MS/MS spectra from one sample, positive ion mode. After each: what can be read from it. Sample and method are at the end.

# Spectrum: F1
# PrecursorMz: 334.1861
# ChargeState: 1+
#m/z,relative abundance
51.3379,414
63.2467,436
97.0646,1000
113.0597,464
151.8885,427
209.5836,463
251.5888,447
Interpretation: The ion is C15H28NO7+. A better scan would help confirm this. Much of the strong signal is not assigned to this ion. Eluted at 652 s. Energy setting: 30.

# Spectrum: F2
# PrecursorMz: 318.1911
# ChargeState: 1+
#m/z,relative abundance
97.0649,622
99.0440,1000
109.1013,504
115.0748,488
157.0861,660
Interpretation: Tentative composition C15H28NO6+. Estimated probability 0.63. Eluted at 651 s. Energy setting: 30.
Annotated peaks: 97.0649 C6H9O+; 99.0440 C5H7O2+; 109.1013 C8H13+; 115.0748 C6H11O2+; 157.0861 C8H13O3+

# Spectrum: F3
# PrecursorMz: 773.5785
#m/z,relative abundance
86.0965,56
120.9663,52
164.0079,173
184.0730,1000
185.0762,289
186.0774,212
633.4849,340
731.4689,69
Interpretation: Tentative composition C42H82N2O8P+. This ion alone may not settle the call. Estimated probability 0.82. Eluted at 654 s. Energy setting: 30.
Annotated peaks: 86.0965 C5H12N+; 184.0730 C5H15NO4P+; 633.4849 C35H70O7P+

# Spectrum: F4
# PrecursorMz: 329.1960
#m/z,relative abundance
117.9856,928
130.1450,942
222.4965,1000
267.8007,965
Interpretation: Tentative composition C17H29O6+. This ion alone may not settle the call. Much of the strong signal is not assigned to this ion. The spectrum may be mixed. Eluted at 653 s. Energy setting: 30.

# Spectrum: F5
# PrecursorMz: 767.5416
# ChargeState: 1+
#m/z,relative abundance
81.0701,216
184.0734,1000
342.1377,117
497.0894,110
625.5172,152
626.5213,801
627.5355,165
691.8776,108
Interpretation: The ion is C43H77NO8P+. Likely class: Glycerophospholipids. What was isolated is the M+1 isotope of that ion. Estimated probability 0.98. Eluted at 653 s. Energy setting: 30.

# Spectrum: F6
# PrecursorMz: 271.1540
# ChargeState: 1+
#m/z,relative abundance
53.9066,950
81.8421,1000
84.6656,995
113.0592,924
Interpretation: The ion is C14H23O5+. This ion alone may not settle the call. Much of the strong signal is not assigned to this ion. The spectrum may be mixed. Eluted at 650 s. Energy setting: 30.

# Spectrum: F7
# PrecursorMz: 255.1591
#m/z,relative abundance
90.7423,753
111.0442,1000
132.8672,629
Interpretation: Tentative composition C14H23O4+. A better scan would help confirm this. Much of the strong signal is not assigned to this ion. The spectrum may be mixed. Eluted at 652 s. Energy setting: 30.

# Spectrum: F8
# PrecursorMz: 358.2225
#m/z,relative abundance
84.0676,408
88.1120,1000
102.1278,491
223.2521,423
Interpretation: Tentative composition C18H32NO6+. This ion alone may not settle the call. Estimated probability 0.80. Eluted at 650 s. Energy setting: 30.
Annotated peaks: 88.1120 C5H14N+; 102.1278 C6H16N+

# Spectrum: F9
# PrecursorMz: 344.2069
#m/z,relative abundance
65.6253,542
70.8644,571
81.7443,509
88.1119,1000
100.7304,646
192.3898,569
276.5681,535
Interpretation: Tentative composition C17H30NO6+. This ion alone may not settle the call. Much of the strong signal is not assigned to this ion. The spectrum may be mixed. Eluted at 651 s. Energy setting: 30.

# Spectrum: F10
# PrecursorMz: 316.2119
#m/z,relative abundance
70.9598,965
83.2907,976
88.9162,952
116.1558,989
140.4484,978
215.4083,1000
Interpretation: Tentative composition C16H30NO5+. A better scan would help confirm this. Much of the strong signal is not assigned to this ion. The spectrum may be mixed. Eluted at 654 s. Energy setting: 30.

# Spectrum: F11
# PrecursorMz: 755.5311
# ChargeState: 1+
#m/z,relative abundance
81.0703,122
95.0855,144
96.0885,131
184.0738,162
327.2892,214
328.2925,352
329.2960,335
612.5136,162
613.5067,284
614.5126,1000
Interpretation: Mass differences fit C2H8NO4P to 614.5126. By mass alone: 95.0855 C7H11+. Eluted at 652 s. Energy setting: 30.

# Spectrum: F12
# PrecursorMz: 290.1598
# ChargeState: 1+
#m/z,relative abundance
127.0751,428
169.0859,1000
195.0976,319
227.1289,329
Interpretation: C13H24NO6+; most likely C13H20O6 as [M+NH4]+. No structure assigned. A better scan would help confirm this. Estimated probability 0.79. Eluted at 652 s. Energy setting: 30.
Annotated peaks: 127.0751 C7H11O2+; 169.0859 C9H13O3+

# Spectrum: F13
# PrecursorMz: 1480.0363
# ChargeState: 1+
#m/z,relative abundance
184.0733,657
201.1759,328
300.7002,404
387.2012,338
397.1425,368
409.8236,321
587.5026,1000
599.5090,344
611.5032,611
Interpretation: Tentative composition C82H149N2O16P2+. This ion alone may not settle the call. Much of the strong signal is not assigned to this ion. Eluted at 651 s. Energy setting: 30.

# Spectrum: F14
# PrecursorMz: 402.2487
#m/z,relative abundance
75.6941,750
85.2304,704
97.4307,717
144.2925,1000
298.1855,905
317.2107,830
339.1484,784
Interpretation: Tentative composition C20H36NO7+. A better scan would help confirm this. Much of the strong signal is not assigned to this ion. The spectrum may be mixed. Eluted at 651 s. Energy setting: 30.

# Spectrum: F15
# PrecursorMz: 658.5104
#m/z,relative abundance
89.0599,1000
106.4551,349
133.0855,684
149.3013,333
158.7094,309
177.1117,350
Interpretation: C33H72NO11+; most likely C33H68O11 as [M+NH4]+. No structure assigned. Estimated probability 0.94. Eluted at 653 s. Energy setting: 30.
Candidates for C33H68O11 [M+NH4]+, with the chance of each: C13-Alcohol-10-ethoxylate, CCCCCCCCCCCCCOCCOCCOCCOCCOCCOCCOCCOCCOCCOCCO (0.30); CC(C)CCCCCCCCCCOCCOCCOCCOCCOCCOCCOCCOCCOCCOCCO (0.04); other (0.66)
Annotated peaks: 89.0599 C4H9O2+; 133.0855 C6H13O3+; 177.1117 C8H17O4+

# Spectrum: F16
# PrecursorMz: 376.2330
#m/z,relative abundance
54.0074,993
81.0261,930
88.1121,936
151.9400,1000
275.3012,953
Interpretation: Tentative composition C18H34NO7+. A better scan would help confirm this. Much of the strong signal is not assigned to this ion. Eluted at 652 s. Energy setting: 30.

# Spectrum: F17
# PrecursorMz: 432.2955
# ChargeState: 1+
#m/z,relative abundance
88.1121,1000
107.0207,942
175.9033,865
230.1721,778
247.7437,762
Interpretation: Tentative composition C22H42NO7+. A better scan would help confirm this. Much of the strong signal is not assigned to this ion. The spectrum may be mixed. Eluted at 651 s. Energy setting: 30.

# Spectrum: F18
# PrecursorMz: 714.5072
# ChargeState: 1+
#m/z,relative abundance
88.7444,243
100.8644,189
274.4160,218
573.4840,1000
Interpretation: Tentative composition C39H73NO8P+. A better scan would help confirm this. Eluted at 654 s. Energy setting: 30.

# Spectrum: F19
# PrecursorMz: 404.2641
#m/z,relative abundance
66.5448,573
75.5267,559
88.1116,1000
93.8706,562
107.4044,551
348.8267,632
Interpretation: Tentative composition C20H38NO7+. A better scan would help confirm this. Much of the strong signal is not assigned to this ion. Eluted at 651 s. Energy setting: 30.

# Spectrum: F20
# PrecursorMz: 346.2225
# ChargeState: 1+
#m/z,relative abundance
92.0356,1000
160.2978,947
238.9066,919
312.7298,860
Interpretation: Tentative composition C17H32NO6+. A better scan would help confirm this. Much of the strong signal is not assigned to this ion. Eluted at 654 s. Energy setting: 30.

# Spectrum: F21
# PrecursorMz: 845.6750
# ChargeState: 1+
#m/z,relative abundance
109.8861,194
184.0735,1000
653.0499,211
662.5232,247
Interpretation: Tentative composition C47H94N2O8P+. Eluted at 651 s. Energy setting: 30.
Annotated peaks: 184.0735 C5H15NO4P+

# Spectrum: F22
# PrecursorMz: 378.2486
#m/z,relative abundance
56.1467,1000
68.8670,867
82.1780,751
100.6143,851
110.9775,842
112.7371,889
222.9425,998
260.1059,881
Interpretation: Tentative composition C18H36NO7+. A better scan would help confirm this. Much of the strong signal is not assigned to this ion. The spectrum may be mixed. Eluted at 651 s. Energy setting: 30.

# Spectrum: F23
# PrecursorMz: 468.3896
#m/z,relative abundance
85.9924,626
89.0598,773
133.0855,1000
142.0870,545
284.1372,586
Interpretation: Tentative composition C24H54NO7+. A better scan would help confirm this. Estimated probability 0.70. Eluted at 652 s. Energy setting: 30.
Candidates for C24H50O7 [M+NH4]+, with the chance of each: Hexaethylene glycol monododecyl ether, CCCCCCCCCCCCOCCOCCOCCOCCOCCOCCO (0.11); other (0.89)

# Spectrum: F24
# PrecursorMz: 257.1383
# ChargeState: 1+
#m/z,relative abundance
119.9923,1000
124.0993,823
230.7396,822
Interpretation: Tentative composition C13H21O5+. This ion alone may not settle the call. Eluted at 653 s. Energy setting: 30.

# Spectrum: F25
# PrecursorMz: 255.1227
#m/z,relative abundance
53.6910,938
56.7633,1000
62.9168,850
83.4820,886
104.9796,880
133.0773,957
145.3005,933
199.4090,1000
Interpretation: Tentative composition C13H19O5+. This ion alone may not settle the call. Much of the strong signal is not assigned to this ion. The spectrum may be mixed. Eluted at 650 s. Energy setting: 30.

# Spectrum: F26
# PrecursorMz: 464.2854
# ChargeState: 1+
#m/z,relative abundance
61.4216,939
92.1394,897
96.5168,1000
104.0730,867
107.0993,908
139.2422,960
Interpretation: Tentative composition C22H42NO9+. This ion alone may not settle the call. Much of the strong signal is not assigned to this ion. Eluted at 654 s. Energy setting: 30.

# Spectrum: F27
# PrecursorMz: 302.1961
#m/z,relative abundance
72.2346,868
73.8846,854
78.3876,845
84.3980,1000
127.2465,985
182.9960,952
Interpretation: Tentative composition C15H28NO5+. A better scan would help confirm this. Much of the strong signal is not assigned to this ion. Eluted at 652 s. Energy setting: 30.

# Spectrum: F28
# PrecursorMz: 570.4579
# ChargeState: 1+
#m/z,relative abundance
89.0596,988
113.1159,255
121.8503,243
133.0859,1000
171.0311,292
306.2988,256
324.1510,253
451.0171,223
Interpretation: C29H64NO9+; most likely C29H60O9 as [M+NH4]+. No structure assigned. Likely class: Organooxygen compounds. A better scan would help confirm this. Estimated probability 0.86. Eluted at 654 s. Energy setting: 30.
Candidates for C29H60O9 [M+NH4]+, with the chance of each: CCCCCCCCCCCCCOCCOCCOCCOCCOCCOCCOCCOCCO (0.29); CC(C)CCCCCCCCCCOCCOCCOCCOCCOCCOCCOCCOCCO (0.04); CCCCCCCCCCCCOCC(C)OCCOCCOCCOCCOCCOCCOCCO (0.03); other (0.64)
Annotated peaks: 89.0596 C4H9O2+; 133.0859 C6H13O3+

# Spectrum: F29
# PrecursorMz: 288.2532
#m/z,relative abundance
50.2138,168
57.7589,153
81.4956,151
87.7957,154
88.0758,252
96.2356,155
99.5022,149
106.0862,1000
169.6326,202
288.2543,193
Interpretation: Lauryl diethanolamide, CCCCCCCCCCCC(=O)N(CCO)CCO or a close isomer (C16H33NO3, [M+H]+). The spectrum may be mixed. Eluted at 653 s. Energy setting: 30.

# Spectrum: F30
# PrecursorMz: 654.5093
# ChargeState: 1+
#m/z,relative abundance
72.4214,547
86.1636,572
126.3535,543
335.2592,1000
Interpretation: The ion is C41H68NO5+. A better scan would help confirm this. Much of the strong signal is not assigned to this ion. Eluted at 650 s. Energy setting: 30.

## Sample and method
Species: Caenorhabditis elegans
Acquired on: Thermo Orbitrap ID-X Tribrid
Time: day 1 adult
Genotype: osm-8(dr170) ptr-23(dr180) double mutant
Medium: NGM plates with OP50, 51 mM NaCl
Material: whole worms (day 1 adults)
Method: positive mode lipidomics, C18
Run details: sample source: C.Elegans tissue
Study: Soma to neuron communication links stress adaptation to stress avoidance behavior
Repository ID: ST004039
